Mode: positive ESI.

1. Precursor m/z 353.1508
strong (>30%): 219.0551 237.0656 [C14H9N2O2+] 307.1412 [C19H19N2O2+ (loss of CH2O2)]
medium (5-30%): 95.0857 [C7H11+] 158.1137 191.0579 209.0659 220.0602 237.1356 238.0686 239.0728 259.9863 263.0789 [C16H11N2O2+ (loss of C4H10O2)] 275.9933 292.9814 307.1045 [C18H15N2O3+ (loss of C2H6O)] 308.1494 309.1113 [C19H17O4+ (loss of CH4N2)] 335.0211 353.1486 [C20H21N2O4+ precursor]
weak (<5%): 268.1175 321.8558
Call: Best ion formula, uncertain: C20H21N2O4+. Estimated probability 0.71. Eluted at 0.8 min.

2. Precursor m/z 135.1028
strong (>30%): 117.0912 [C6H13O2+ (loss of H2O)] 135.1045
medium (5-30%): 117.0415
weak (<5%): 117.1813
Call: Likely formula C6H14O3 ([M+H]+, ion C6H15O3+). A better scan would help confirm this. Estimated probability 0.92. Eluted at 0.9 min.
Structure candidates for C6H14O3 [M+H]+, most likely first: 0.15 Trimethylolpropane, CCC(CO)(CO)CO; 0.05 1,1'-oxydi-2-propanol, CC(O)COCC(C)O; 0.80 something else

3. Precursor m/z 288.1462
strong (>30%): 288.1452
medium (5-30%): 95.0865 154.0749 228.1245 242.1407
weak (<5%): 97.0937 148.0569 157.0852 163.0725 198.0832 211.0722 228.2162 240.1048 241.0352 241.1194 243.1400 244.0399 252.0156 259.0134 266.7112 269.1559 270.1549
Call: Losses from the precursor: CH2O2 to 242.1407, C2H4O2 to 228.1245. Low-mass fragments fit 95.0865 C7H11+. No formula scored well. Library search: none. Eluted at 0.9 min.

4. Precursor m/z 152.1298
strong (>30%): 135.1019 [C6H15O3+ (loss of NH3)]
medium (5-30%): 117.0914 [C6H13O2+ (loss of H2O + NH3)] 136.1008 152.1292 [C6H18NO3+ precursor]
weak (<5%): 87.0279 99.0784 105.0380 118.0898 120.1007 125.0002 125.9613 132.0500 134.9872 135.0179
Call: Likely formula C6H14O3 ([M+NH4]+, ion C6H18NO3+). Likely class: Organooxygen compounds. Estimated probability 0.80. Eluted at 0.9 min.
Structure candidates for C6H14O3 [M+NH4]+, most likely first: 0.17 1,1'-oxydi-2-propanol, CC(O)COCC(C)O; 0.12 poly(propylene glycol) macromolecule, CC(O)COC(C)CO; 0.07 3-(3-hydroxypropoxy)propan-1-ol, OCCCOCCCO; 0.64 something else

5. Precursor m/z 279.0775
strong (>30%): 207.0554 [C13H7N2O+ (loss of C3H4O2)] 233.0697 [C15H9N2O+ (loss of CH2O2)] 251.0807 [C15H11N2O2+ (loss of CO)] 279.0758 [C16H11N2O3+ precursor]
medium (5-30%): 136.0766 138.0536 181.0358 182.0714 192.0341 209.0697 [C13H9N2O+ (loss of C3H2O2)] 214.1006 214.9196 219.0522 220.0576 225.0667 [C13H9N2O2+ (loss of C3H2O)] 234.0704 237.0650 [C14H9N2O2+ (loss of C2H2O)] 242.0828 251.1445 252.0874 253.0800 263.0753
Call: Best ion formula, uncertain: C16H11N2O3+. A better scan would help confirm this. Estimated probability 0.74. Eluted at 0.9 min.

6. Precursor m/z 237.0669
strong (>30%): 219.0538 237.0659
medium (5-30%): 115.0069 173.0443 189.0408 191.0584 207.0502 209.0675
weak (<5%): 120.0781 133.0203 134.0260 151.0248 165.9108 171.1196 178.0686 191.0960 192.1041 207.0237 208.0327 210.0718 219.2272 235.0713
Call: Best ion formula, uncertain: C14H9N2O2+. A better scan would help confirm this. Eluted at 0.9 min.

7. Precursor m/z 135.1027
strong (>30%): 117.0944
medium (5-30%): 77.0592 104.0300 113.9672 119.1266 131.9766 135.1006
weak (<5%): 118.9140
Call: Ion formula C6H15O3+; adduct and structure open. A better scan would help confirm this. Eluted at 0.9 min.

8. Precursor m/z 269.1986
strong (>30%): 117.0908 [C6H13O2+] 135.1022 [C6H15O3+]
medium (5-30%): 100.0881 101.0623 117.0638 118.0918 119.0669 136.1056 151.1142 198.9283 207.1160 234.9574 252.9640
weak (<5%): 119.1242 134.8388 145.0847 [C7H13O3+] 157.0820 209.1123 224.1522 226.9966 241.0475
Call: Ion formula C12H29O6+; adduct and structure open. A better scan would help confirm this. Estimated probability 0.96. Eluted at 1.0 min.

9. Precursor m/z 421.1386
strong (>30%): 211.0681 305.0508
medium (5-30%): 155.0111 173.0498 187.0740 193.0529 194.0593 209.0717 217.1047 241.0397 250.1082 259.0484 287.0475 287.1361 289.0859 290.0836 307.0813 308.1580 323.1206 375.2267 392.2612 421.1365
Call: Candidate ion formulas, none certain: C16H26N2O9P+ (92% of fragment height). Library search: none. Eluted at 1.0 min.

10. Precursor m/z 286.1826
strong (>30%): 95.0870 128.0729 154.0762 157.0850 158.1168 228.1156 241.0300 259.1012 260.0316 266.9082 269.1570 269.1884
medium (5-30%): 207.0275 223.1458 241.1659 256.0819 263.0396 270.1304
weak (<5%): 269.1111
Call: Best ion formula, uncertain: C11H28NO7+. A better scan would help confirm this. Much of the strong signal is not assigned to this ion. Eluted at 1.0 min.

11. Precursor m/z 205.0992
strong (>30%): 188.0707 [C11H10NO2+ (loss of NH3)]
medium (5-30%): 146.0589 [C9H8NO+ (loss of C2H5NO)] 189.0744 205.0987 [C11H13N2O2+ precursor]
weak (<5%): 97.9917 101.0591 118.0649 125.0415 132.0424 147.0589 157.0795 159.0915 164.9437 165.0314 185.0030 186.9819
Call: Likely Tryptophan, NC(Cc1c[nH]c2ccccc12)C(=O)O (C11H12N2O2, [M+H]+). Likely class: Indoles and derivatives. Estimated probability 0.77. Eluted at 1.1 min.
Structure candidates for C11H12N2O2 [M+H]+, most likely first: 0.77 Tryptophan, NC(Cc1c[nH]c2ccccc12)C(=O)O; 0.23 something else

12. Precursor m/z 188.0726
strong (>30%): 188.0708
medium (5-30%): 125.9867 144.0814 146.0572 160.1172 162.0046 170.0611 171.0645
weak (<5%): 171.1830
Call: Ion formula C11H10NO2+; adduct and structure open. A better scan would help confirm this. Eluted at 1.1 min.

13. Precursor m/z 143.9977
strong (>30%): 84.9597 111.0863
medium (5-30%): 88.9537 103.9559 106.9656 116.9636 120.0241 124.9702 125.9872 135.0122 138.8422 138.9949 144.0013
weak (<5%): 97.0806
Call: Likely inorganic or metal-containing ion. A better scan would help confirm this. Estimated probability 0.73. Eluted at 1.1 min.

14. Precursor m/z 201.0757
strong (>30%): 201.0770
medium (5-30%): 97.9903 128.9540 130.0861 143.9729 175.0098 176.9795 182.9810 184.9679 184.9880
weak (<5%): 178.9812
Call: Likely inorganic or metal-containing ion. A better scan would help confirm this. Estimated probability 0.78. Eluted at 1.1 min.

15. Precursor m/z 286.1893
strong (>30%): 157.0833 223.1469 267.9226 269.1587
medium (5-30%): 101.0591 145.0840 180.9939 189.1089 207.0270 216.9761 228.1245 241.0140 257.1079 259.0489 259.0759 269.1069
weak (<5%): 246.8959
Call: Best ion formula, uncertain: C11H28NO7+. A better scan would help confirm this. Much of the strong signal is not assigned to this ion. Eluted at 1.2 min.

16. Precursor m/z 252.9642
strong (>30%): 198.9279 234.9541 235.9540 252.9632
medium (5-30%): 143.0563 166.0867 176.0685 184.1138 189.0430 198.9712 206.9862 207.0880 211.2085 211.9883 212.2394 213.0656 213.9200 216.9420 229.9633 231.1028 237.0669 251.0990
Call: Likely inorganic or metal-containing ion. A better scan would help confirm this. Estimated probability 0.77. Eluted at 1.2 min.

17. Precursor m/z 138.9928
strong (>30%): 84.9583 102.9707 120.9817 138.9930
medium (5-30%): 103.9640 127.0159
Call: Probably not a sample metabolite as such: calcium adduct ion, CaCH7O5+. Estimated probability 0.79. Eluted at 1.3 min.

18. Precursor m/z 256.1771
strong (>30%): 239.1492 [C10H23O6+ (loss of NH3)]
medium (5-30%): 89.0587 [C4H9O2+] 97.0637 [C6H9O+] 133.0875 [C6H13O3+] 151.0952 [C6H15O4+] 172.0678 177.1109 [C8H17O4+ (loss of C2H9NO2)] 195.1219 [C8H19O5+ (loss of C2H7NO)] 220.9371 234.9576 236.9478 237.0677 238.9536 240.1522 241.2188
weak (<5%): 218.9372 232.1169 239.2467
Call: Likely pentaethylene glycol, OCCOCCOCCOCCOCCO (C10H22O6, [M+NH4]+). A better scan would help confirm this. Estimated probability 0.82. Eluted at 1.3 min.
Structure candidates for C10H22O6 [M+NH4]+, most likely first: 0.82 pentaethylene glycol, OCCOCCOCCOCCOCCO; 0.18 something else

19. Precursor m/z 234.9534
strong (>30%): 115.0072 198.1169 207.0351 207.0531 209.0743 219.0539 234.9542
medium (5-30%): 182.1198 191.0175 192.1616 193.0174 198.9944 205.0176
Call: Likely inorganic or metal-containing ion. A better scan would help confirm this. Estimated probability 0.54. Eluted at 1.3 min.

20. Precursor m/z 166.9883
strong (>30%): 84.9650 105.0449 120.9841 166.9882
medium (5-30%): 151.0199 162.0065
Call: Likely inorganic or metal-containing ion. A better scan would help confirm this. Estimated probability 0.68. Eluted at 1.3 min.

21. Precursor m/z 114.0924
strong (>30%): 114.0920 [C6H12NO+ precursor]
medium (5-30%): 86.0615 [C4H8NO+ (loss of C2H4)]
weak (<5%): 103.0296
Call: Likely formula C6H11NO ([M+H]+, ion C6H12NO+). A better scan would help confirm this. Estimated probability 0.81. Eluted at 1.3 min.

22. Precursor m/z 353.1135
strong (>30%): 219.0587 307.1078 [C18H15N2O3+ (loss of CH2O2)]
medium (5-30%): 181.1956 237.0760 [C12H13O5+] 255.0816 263.0830 [C16H11N2O2+ (loss of C3H6O3)] 274.8748 274.9883 293.0369 300.8671 307.1599 307.9109 308.1021 309.1028 314.3392 326.9142 333.1999 335.0599 336.2096 351.1767 351.2837
weak (<5%): 171.0303 [C7H7O5+]
Call: Best ion formula, uncertain: C19H17N2O5+. Estimated probability 0.51. Eluted at 1.4 min.

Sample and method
Species: Homo sapiens
Mass spectrometer: maXis
Material: facial skin swab
Extract: ethanol-water 1:1
Clinical group: healthy
Method: C18 reverse phase, ESI positive, maXis
Title: Shiseido skin samples
